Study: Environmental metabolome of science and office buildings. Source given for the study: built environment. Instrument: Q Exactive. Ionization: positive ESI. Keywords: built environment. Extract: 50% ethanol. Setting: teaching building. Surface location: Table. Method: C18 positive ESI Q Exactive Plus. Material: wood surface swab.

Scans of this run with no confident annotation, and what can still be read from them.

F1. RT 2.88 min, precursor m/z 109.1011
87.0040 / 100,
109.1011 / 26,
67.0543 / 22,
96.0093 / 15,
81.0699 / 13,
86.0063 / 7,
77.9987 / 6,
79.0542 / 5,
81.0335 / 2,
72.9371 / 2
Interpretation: Ion formula C8H13+; adduct and structure open. This scan alone may not settle the call. Much of the strong signal is not assigned to this ion.

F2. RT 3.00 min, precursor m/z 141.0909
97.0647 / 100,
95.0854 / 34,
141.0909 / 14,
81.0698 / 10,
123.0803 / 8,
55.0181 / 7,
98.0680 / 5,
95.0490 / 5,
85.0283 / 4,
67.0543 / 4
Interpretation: Ion formula C8H13O2+; adduct and structure open. This scan alone may not settle the call.
Fragment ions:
m/z 55.0181 C3H3O+
m/z 67.0543 C5H7+
m/z 81.0698 C6H9+
m/z 85.0283 C4H5O2+
m/z 95.0490 C6H7O+
m/z 95.0854 C7H11+
m/z 97.0647 C6H9O+
m/z 123.0803 C8H11O+
m/z 141.0909 C8H13O2+ precursor

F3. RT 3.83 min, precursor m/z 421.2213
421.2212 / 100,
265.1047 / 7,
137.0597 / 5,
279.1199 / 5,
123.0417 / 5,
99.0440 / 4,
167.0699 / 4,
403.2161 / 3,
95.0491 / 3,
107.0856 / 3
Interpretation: Small ions: 137.0597 C8H9O2+, 107.0856 C8H11+, 99.0440 C5H7O2+, 95.0491 C6H7O+.

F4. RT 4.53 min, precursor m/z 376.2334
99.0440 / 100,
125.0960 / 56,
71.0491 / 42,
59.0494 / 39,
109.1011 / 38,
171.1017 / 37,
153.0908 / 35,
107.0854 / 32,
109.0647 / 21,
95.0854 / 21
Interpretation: Ion C18H34NO7+, likely [M+NH4]+ of C18H30O7; structure open.
Fragment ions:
m/z 59.0494 C3H7O+
m/z 71.0491 C4H7O+
m/z 95.0854 C7H11+
m/z 99.0440 C5H7O2+
m/z 107.0854 C8H11+
m/z 109.0647 C7H9O+
m/z 109.1011 C8H13+
m/z 153.0908 C9H13O2+
m/z 171.1017 C9H15O3+

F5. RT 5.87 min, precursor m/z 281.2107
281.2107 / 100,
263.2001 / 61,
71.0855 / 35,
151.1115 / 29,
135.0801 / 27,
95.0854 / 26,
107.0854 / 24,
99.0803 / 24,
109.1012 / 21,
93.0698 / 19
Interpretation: Ion C17H29O3+, likely [M+H]+ of C17H28O3; structure open.
Candidates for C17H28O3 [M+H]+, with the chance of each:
5-Pentyl-2-furanoctanoic acid, CCCCCc1ccc(CCCCCCCC(=O)O)o1 0.34
something else 0.66
Fragment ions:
m/z 71.0855 C5H11+
m/z 93.0698 C7H9+
m/z 95.0854 C7H11+
m/z 99.0803 C6H11O+
m/z 107.0854 C8H11+
m/z 109.1012 C8H13+
m/z 135.0801 C9H11O+
m/z 151.1115 C10H15O+
m/z 263.2001 C17H27O2+
m/z 281.2107 C17H29O3+ precursor

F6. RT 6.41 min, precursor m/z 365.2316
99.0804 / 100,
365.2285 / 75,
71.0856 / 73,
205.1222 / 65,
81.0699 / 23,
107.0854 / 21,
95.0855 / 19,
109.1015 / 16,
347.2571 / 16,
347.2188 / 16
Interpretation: Tentative composition C21H33O5+. The call may need more than this one scan.
Fragment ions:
m/z 71.0856 C5H11+
m/z 81.0699 C6H9+
m/z 95.0855 C7H11+
m/z 99.0804 C6H11O+
m/z 107.0854 C8H11+
m/z 109.1015 C8H13+
m/z 205.1222 C13H17O2+
m/z 365.2285 C21H33O5+ precursor

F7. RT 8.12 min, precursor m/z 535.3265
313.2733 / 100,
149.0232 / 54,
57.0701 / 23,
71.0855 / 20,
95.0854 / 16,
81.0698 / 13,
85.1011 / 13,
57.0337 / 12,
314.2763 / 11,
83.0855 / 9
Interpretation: Tentative formulas, best first: C30H47O8+ 0.84. If C30H47O8+: peaks explained: 313.2733 C19H37O3+, 149.0232 C8H5O3+, 95.0854 C7H11+, 85.1011 C6H13+, 83.0855 C6H11+, 81.0698 C6H9+, 71.0855 C5H11+, 57.0701 C4H9+, 57.0337 C3H5O+.

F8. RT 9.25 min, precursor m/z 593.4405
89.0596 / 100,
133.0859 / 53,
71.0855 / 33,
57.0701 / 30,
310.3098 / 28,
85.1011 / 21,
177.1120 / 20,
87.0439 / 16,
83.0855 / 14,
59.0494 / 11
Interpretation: Small ions: 133.0859 C6H13O3+, 89.0596 C4H9O2+, 87.0439 C4H7O2+, 85.1011 C6H13+, 83.0855 C6H11+, 71.0855 C5H11+, 59.0494 C3H7O+, 57.0701 C4H9+. Commonly read as 133.0859 (polyethylene glycol unit), 89.0596 (polyethylene glycol unit), though other structures fit.

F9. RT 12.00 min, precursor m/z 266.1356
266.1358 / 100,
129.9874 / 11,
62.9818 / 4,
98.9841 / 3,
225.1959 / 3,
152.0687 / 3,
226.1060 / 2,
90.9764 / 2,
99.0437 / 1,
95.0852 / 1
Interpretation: Small ions: 99.0437 C5H7O2+, 95.0852 C7H11+.
